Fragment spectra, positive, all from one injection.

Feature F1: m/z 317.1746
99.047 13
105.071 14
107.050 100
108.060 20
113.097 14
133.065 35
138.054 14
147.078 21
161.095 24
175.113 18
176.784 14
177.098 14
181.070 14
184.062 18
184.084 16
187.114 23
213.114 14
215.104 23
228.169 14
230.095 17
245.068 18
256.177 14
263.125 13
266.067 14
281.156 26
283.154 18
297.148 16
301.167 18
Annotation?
Likely formula C19H24O4 ([M+H]+, ion C19H25O4+). Some main peaks are unassigned, so the spectrum may be mixed. Elutes at 203 s.

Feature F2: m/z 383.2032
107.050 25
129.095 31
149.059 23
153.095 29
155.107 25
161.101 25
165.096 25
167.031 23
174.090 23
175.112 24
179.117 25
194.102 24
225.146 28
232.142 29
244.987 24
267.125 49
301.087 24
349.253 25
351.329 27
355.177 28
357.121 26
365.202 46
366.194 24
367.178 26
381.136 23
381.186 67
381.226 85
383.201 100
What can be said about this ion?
Small ions: 107.050 C7H7O+. Formula: undetermined. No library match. Elutes at 204 s.

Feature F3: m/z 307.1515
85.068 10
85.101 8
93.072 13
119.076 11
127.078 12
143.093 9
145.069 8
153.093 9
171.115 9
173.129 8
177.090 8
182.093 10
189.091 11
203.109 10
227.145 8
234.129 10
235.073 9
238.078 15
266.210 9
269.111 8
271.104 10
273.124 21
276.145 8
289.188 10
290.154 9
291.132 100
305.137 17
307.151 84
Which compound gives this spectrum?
Tentative composition C15H24NaO5+. This scan alone may not settle the call. Some main peaks are unassigned, so the spectrum may be mixed. Elutes at 206 s.

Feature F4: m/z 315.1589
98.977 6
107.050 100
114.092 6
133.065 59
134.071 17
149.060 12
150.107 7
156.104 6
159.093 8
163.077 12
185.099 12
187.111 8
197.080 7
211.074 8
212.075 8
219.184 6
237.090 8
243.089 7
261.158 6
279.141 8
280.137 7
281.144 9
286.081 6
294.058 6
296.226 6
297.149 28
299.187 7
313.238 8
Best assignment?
Likely formula C19H22O4 ([M+H]+, ion C19H23O4+). Elutes at 207 s.
Peak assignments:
  107.050 = C7H7O+
  133.065 = C9H9O+
  149.060 = C9H9O2+
  187.111 = C13H15O+
  197.080 = C10H13O4+
  237.090 = C16H13O2+
  297.149 = C19H21O3+

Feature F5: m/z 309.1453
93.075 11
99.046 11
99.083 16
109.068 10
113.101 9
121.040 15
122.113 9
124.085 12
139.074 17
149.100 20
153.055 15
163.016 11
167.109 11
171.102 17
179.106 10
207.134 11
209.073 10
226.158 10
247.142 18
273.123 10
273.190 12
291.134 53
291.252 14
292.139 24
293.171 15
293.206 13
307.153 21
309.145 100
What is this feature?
Tentative composition C15H21N2O5+. Elutes at 207 s.

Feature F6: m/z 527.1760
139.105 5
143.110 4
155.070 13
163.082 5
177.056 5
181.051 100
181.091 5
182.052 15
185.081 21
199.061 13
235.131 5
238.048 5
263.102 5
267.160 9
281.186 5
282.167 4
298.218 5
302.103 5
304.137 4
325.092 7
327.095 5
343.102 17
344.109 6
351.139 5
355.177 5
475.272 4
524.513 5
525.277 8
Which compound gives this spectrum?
[M+H]+ of C24H30O13; a weak lead is COc1cc(C(=O)OCC2OC(Oc3cc(OC)c(OC)c(OC)c3)C(O)C(O)C2O)cc(OC)c1O or something close to it. Class: Tannins. Elutes at 208 s.
Peak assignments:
  155.070 = C8H11O3+
  177.056 = C10H9O3+
  181.051 = C9H9O4+
  185.081 = C9H13O4+
  199.061 = C9H11O5+
  267.160 = C15H23O4+
  325.092 = C15H17O8+
  343.102 = C15H19O9+
  355.177 = C18H27O7+
Ranked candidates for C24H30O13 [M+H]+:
  COc1cc(C(=O)OCC2OC(Oc3cc(OC)c(OC)c(OC)c3)C(O)C(O)C2O)cc(OC)c1O (13%)
  COc1cc(OC)c(OC2OC(COC(=O)c3cc(OC)c(O)c(OC)c3)C(O)C(O)C2O)c(OC)c1 (in silico) (7%)
  COc1cc(C(=O)OCC2OC(Oc3c(OC)cc(CO)cc3OC)C(O)C(O)C2O)cc(OC)c1O (in silico) (6%)
  not listed (74%)

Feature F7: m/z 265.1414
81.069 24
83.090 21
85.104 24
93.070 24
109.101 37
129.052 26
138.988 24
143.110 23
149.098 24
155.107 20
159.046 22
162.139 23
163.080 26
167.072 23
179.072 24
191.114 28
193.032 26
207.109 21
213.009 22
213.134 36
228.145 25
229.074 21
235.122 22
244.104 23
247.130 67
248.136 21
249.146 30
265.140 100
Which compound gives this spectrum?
Tentative composition C13H22NaO4+. Elutes at 209 s.

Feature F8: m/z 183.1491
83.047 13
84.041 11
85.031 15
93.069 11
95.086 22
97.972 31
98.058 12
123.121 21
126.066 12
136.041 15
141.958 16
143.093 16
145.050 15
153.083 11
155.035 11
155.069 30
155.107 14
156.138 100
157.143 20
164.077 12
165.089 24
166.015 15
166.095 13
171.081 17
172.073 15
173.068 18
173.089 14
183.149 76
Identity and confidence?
Tentative composition C10H19N2O+. Some main peaks are unassigned, so the spectrum may be mixed. Elutes at 210 s.

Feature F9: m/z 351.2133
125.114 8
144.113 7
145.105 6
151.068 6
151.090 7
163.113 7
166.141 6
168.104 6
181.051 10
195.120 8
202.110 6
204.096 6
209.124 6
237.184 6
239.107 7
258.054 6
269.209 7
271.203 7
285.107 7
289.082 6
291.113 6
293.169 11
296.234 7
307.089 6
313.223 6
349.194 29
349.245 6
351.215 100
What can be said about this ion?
Formula: undetermined. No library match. Elutes at 210 s.

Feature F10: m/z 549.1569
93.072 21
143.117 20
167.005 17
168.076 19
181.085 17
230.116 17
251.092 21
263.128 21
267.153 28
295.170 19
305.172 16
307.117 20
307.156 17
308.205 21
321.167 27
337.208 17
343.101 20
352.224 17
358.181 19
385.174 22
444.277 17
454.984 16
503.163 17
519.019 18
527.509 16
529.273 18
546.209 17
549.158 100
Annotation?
Composition C24H30NaO13+; not identified further. This ion alone may not settle the call. Some main peaks are unassigned, so the spectrum may be mixed. Elutes at 210 s.

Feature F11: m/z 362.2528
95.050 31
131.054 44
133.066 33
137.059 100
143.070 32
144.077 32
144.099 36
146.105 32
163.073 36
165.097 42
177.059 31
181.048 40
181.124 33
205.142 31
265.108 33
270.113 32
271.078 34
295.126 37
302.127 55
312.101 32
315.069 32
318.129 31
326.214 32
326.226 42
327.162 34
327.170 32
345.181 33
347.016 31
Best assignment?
Tentative composition C18H36NO6+. This scan alone may not settle the call. Some main peaks are unassigned, so the spectrum may be mixed. Elutes at 210 s.

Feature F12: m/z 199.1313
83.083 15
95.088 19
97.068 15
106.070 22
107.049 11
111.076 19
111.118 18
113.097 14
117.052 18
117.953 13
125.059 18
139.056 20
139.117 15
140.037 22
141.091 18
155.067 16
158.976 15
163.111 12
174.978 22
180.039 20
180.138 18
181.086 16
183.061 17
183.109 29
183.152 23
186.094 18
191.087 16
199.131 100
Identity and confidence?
Neutral losses: 2 H2O to 163.111. Formula: undetermined. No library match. Elutes at 213 s.

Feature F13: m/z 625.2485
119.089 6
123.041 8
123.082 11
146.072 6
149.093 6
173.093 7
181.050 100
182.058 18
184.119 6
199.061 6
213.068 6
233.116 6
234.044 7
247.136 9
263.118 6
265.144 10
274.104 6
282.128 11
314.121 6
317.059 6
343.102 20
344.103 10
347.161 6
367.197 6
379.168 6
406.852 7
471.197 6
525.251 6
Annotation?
Tentative composition C30H41O14+. Elutes at 213 s.
Peak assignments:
  181.050 = C9H9O4+
  182.058 = C9H10O4+•
  199.061 = C9H11O5+
  265.144 = C15H21O4+
  343.102 = C15H19O9+
  367.197 = C16H31O9+
Ranked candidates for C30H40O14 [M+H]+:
  COc1cc(C(=O)OCC2OC(OC3CC4(C)COC(C)(C3)C4(O)C=CC(C)=CC(=O)O)C(O)C(O)C2O)cc(OC)c1O (20%)
  not listed (80%)

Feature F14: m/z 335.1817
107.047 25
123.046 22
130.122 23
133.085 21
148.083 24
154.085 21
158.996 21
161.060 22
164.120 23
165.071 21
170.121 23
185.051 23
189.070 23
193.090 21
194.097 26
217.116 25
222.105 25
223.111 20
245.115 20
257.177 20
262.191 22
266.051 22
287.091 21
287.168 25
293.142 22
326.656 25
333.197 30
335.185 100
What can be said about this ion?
Tentative composition C17H28NaO5+. This scan alone may not settle the call. Some main peaks are unassigned, so the spectrum may be mixed. Elutes at 213 s.

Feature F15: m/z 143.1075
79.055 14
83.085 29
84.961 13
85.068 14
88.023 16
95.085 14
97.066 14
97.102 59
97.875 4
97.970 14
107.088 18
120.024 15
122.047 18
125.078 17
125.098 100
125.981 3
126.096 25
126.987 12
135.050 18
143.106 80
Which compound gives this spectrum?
Tentative composition C8H15O2+. This scan alone may not settle the call. Elutes at 215 s.

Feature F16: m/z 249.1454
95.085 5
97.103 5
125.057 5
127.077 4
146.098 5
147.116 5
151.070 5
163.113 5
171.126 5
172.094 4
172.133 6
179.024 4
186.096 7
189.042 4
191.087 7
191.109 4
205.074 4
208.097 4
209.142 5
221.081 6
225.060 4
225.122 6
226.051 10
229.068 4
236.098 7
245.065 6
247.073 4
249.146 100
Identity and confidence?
Tentative composition C13H22NaO3+. This scan alone may not settle the call. Elutes at 222 s.

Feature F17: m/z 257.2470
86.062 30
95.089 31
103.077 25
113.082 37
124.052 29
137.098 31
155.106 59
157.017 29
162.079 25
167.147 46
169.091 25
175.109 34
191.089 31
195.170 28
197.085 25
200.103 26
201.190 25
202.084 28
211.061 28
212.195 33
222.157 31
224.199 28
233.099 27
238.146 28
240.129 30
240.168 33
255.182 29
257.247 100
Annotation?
Tentative composition C16H33O2+. This scan alone may not settle the call. Some main peaks are unassigned, so the spectrum may be mixed. Elutes at 223 s.

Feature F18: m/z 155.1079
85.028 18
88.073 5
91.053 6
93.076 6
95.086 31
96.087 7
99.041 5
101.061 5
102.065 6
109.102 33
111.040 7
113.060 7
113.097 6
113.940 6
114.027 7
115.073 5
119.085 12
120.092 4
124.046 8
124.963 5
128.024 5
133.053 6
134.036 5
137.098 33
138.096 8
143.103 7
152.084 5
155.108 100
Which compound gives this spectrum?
Composition C9H15O2+; not identified further. This scan alone may not settle the call. Elutes at 224 s.

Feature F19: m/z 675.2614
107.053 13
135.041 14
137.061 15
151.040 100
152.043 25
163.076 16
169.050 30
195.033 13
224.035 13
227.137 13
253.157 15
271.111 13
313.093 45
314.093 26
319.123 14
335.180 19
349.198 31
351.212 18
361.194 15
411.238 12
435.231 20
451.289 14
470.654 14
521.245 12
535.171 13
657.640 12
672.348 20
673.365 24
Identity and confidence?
Composition C34H43O14+; not identified further. This scan alone may not settle the call. Elutes at 225 s.

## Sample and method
Organism or sample type: Homo sapiens
Acquired on: maXis
Preparation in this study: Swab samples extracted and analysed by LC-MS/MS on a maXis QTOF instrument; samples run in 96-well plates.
Material: skin of right hand
Project: Amazon skin and environmental samples
MassIVE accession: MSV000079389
